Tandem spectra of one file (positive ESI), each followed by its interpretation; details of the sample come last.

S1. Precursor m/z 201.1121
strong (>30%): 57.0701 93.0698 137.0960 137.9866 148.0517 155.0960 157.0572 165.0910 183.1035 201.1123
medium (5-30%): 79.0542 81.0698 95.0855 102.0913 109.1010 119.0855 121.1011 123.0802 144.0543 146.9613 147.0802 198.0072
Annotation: Ion C10H17O4+, likely [M+H]+ of C10H16O4; structure open. RT = 4.4 min

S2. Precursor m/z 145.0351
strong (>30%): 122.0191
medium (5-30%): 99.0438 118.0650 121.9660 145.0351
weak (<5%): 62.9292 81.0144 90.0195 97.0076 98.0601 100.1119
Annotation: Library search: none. No confident formula. Fragments with one fitting formula: 99.0438 C5H7O2+. RT = 4.4 min

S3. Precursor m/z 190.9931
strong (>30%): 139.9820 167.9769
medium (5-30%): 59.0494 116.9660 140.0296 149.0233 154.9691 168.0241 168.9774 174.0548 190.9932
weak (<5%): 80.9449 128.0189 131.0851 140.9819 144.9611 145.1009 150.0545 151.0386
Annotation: Likely inorganic or metal-containing ion. RT = 4.4 min

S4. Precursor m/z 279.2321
strong (>30%): 67.0543 [C5H7+] 81.0698 [C6H9+] 95.0855 [C7H11+] 149.0232 279.2319 [C18H31O2+ (precursor)]
medium (5-30%): 57.0700 [C4H9+] 79.0542 [C6H7+] 80.9477 107.0855 [C8H11+] 109.1009 [C8H13+] 119.0851 [C9H11+] 121.1009 [C9H13+] 123.1166 [C9H15+] 135.1167 [C10H15+] 173.1320 205.0857 217.0855 219.0623 219.1164 233.1531 243.0652 261.0753
Annotation: The ion is C18H31O2+. RT = 4.4 min

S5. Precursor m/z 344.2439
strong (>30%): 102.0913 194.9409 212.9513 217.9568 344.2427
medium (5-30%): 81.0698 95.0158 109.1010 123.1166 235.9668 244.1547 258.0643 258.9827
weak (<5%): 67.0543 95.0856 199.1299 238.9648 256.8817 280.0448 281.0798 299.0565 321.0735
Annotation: The ion is C18H34NO5+. A better scan would help confirm this. RT = 4.4 min

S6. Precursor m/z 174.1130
strong (>30%): 56.9650 57.0702 [C4H9+] 67.0543 [C5H7+] 86.0964 [C5H12N+ loss of C3H4O3] 109.1011 150.0140 158.0124
medium (5-30%): 58.0654 [C3H8N+] 81.0698 [C6H9+ loss of C2H7NO3] 83.0856 [C6H11+ loss of C2H5NO3] 84.9597 85.0648 [C5H9O+ loss of C3H7NO2] 88.0214 110.1045 119.0856 122.0194 128.1071 [C7H14NO+ loss of CH2O2] 132.1021 [C6H14NO2+ loss of C2H2O] 133.0173 134.0713 151.0174 156.1382
Annotation: Ion C8H16NO3+, likely [M+H]+ of C8H15NO3; structure open. RT = 4.5 min.
Structure candidates for C8H15NO3 [M+H]+, most likely first: N-acetyl-l-leucine, CC(=O)NC(CC(C)C)C(=O)O (0.39); N-Acetyl-allo-isoleucine, CCC(C)C(NC(C)=O)C(=O)O (0.05); N-acetyl-d-norleucine, CCCCC(NC(C)=O)C(=O)O (0.05); other (0.51)

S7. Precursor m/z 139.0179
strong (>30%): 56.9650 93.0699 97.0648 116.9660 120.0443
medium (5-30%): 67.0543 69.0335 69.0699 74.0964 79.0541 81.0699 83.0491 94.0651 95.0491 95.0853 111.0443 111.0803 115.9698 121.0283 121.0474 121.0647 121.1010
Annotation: Likely calcium adduct ion: CaC4H7N2O+. A better scan would help confirm this. RT = 4.5 min

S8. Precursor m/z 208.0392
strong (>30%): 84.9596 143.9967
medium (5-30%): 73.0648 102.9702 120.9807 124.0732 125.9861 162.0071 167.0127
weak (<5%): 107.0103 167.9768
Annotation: Likely calcium adduct ion: CaC7H10N3O2+. RT = 4.5 min

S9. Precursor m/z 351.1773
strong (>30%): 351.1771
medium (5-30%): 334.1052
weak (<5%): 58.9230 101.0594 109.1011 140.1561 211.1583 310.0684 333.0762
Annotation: The ion is C17H28NaO6+. Another ion of the same compound would help confirm this. RT = 4.5 min

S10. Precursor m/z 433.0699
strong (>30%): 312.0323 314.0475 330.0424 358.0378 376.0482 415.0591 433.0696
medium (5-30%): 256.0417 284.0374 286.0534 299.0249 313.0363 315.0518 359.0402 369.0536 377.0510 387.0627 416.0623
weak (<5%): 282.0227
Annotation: Likely iron adduct ion: FeC18H21N2O7+. RT = 4.5 min

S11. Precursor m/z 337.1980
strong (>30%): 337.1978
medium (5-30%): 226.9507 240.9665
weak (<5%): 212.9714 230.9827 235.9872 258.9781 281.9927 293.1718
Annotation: The ion is C17H30NaO5+. A better scan would help confirm this. RT = 4.5 min

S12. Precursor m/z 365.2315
strong (>30%): 189.1631 [C14H21+] 319.0595 329.2102 [C21H29O3+ loss of 2 H2O] 347.0546
medium (5-30%): 95.0491 [C6H7O+] 95.0857 [C7H11+] 107.0857 [C8H11+] 109.1008 [C8H13+] 119.0855 [C9H11+] 121.1012 [C9H13+] 123.0448 [C7H7O2+] 141.0548 [C7H9O3+] 145.0655 [C10H9O+] 145.1008 [C11H13+] 147.1167 [C11H15+] 163.1127 187.1480 [C14H19+] 210.1120 221.1156 231.1379 [C15H19O2+] 273.0840 347.2212 [C21H31O4+ loss of H2O]
Annotation: Ion C21H33O5+, likely [M+H]+ of C21H32O5; structure open. RT = 4.5 min.
Structure candidates for C21H32O5 [M+H]+, most likely first: CC1CC(=O)C2=C(O1)OC1(C)C(O)CC3C(C)(C)C(O)CCC3(C)C1C2 (0.06); Talarolutin B, CC1CC(=O)C2=C(O1)OC1(C)CCC3C(C)(C)C(O)CC(O)C3(C)C1C2 (0.05); Bicycloalternarene 8, CC(=CCC=C(C)C1CCC(C)(O)C1CC1=C(O)C(O)CCC1=O)CO (0.05); other (0.84)

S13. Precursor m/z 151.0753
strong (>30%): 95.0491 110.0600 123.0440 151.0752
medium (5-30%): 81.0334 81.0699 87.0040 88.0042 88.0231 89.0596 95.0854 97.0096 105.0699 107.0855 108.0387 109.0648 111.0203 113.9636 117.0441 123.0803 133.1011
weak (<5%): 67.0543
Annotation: The ion is C9H11O2+. RT = 4.5 min

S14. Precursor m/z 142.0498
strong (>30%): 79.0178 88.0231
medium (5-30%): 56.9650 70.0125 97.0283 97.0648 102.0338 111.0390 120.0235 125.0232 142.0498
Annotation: Tentative composition C6H8NO3+. RT = 4.5 min

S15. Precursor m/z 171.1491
strong (>30%): 72.0444 [C3H6NO+ loss of C6H13N] 89.0709 [C3H9N2O+ loss of C6H10] 171.1490 [C9H19N2O+ (precursor)]
medium (5-30%): 55.0545 [C4H7+] 83.0855 [C6H11+ loss of C3H8N2O] 97.0075 125.0961 [C8H13O+ loss of CH6N2] 125.9609 130.0079 130.0499 130.9663 148.0184 148.9769 153.0909
weak (<5%): 88.9526 93.0698 [C7H9+ loss of C2H10N2O] 107.0854 [C8H11+ loss of CH8N2O] 107.9503 109.1011 [C8H13+ loss of CH6N2O] 111.0805 [C7H11O+ loss of C2H8N2] 120.0236 125.0595
Annotation: [M+H]+ of C9H18N2O; a weak lead is 3-Cyclohexyl-1,1-dimethylurea, CN(C)C(=O)NC1CCCCC1 or something close to it. RT = 4.5 min.
Structure candidates for C9H18N2O [M+H]+, most likely first: 3-Cyclohexyl-1,1-dimethylurea, CN(C)C(=O)NC1CCCCC1 (0.48); other (0.52)

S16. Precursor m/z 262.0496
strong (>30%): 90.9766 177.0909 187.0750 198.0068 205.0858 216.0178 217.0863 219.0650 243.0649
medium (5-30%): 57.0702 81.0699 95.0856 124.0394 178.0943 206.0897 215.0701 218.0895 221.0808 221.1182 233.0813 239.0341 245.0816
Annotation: Likely calcium adduct ion: CaC7H15N4O2Cl+. RT = 4.5 min

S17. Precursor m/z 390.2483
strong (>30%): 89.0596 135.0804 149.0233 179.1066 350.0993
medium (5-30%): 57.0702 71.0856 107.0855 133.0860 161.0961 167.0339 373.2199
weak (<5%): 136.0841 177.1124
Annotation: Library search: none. No confident formula. Fragments with one fitting formula: 135.0804 C9H11O+, 133.0860 C6H13O3+, 107.0855 C8H11+, 89.0596 C4H9O2+, 71.0856 C5H11+, 57.0702 C4H9+. RT = 4.5 min

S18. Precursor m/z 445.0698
strong (>30%): 427.0590 [C20H15N2O7S+ loss of H2O] 445.0694 [C20H17N2O8S+ (precursor)]
medium (5-30%): 298.0523 [C16H12NO3S+] 342.0421 [C17H12NO5S+] 370.0385 [C18H12NO6S+ loss of C2H5NO2] 381.0537 [C19H13N2O5S+ loss of CH2O2 + H2O] 399.0649 [C19H15N2O6S+ loss of CH2O2] 428.0624
weak (<5%): 270.0587 282.0767 [C16H12NO4+] 285.0216 [C15H9O4S+] 296.0383 314.0481 [C16H12NO4S+] 326.0477 [C17H12NO4S+] 355.0733 388.0487 [C18H14NO7S+ loss of C2H3NO] 409.2740
Annotation: Tentative composition C20H17N2O8S+. RT = 4.5 min

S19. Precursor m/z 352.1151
strong (>30%): 352.1148 [C18H19NNaO5+ (precursor)]
medium (5-30%): 334.1043 [C18H17NNaO4+ loss of H2O]
weak (<5%): 312.1227 [C18H18NO4+ loss of HNaO] 324.0850 [C16H15NNaO5+ loss of C2H4] 335.1082
Annotation: Ion C18H19NNaO5+, likely [M+Na]+ of C18H19NO5; structure open. RT = 4.6 min

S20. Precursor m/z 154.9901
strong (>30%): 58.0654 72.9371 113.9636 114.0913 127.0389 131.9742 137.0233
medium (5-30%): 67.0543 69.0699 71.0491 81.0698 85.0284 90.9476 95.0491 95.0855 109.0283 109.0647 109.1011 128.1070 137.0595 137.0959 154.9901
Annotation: Likely iron adduct ion: FeC4H7N2O+. RT = 4.6 min

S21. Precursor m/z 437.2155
strong (>30%): 437.2152 [C22H30N4NaO4+ (precursor)]
medium (5-30%): 401.1943
weak (<5%): 52.0398 71.8905 109.1016 [C8H13+] 211.0838 [C11H12N2NaO+] 230.0697 [C15H11NaO+•] 380.1574 [C19H23N3NaO4+ loss of C3H7N] 419.2042 [C22H28N4NaO3+ loss of H2O]
Annotation: [M+Na]+ of C22H30N4O4; probably Tentoxin, CC(C)CC1NC(=O)C(C)N(C)C(=O)CNC(=O)C(=Cc2ccccc2)N(C)C1=O or a near isomer. A better scan would help confirm this. RT = 4.6 min.
Structure candidates for C22H30N4O4 [M+Na]+, most likely first: Tentoxin, CC(C)CC1NC(=O)C(C)N(C)C(=O)CNC(=O)C(=Cc2ccccc2)N(C)C1=O (0.75); other (0.25)

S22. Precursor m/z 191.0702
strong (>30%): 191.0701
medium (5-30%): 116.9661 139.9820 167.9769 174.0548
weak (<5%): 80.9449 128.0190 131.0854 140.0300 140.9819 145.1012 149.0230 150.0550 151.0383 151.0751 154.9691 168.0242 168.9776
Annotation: Tentative composition C11H11O3+. A better scan would help confirm this. RT = 4.6 min

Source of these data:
Acquired on: Q Exactive
Method: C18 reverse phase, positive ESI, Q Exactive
Run type: blank
Title: Chemical and Genetic Fungal Diversity
MassIVE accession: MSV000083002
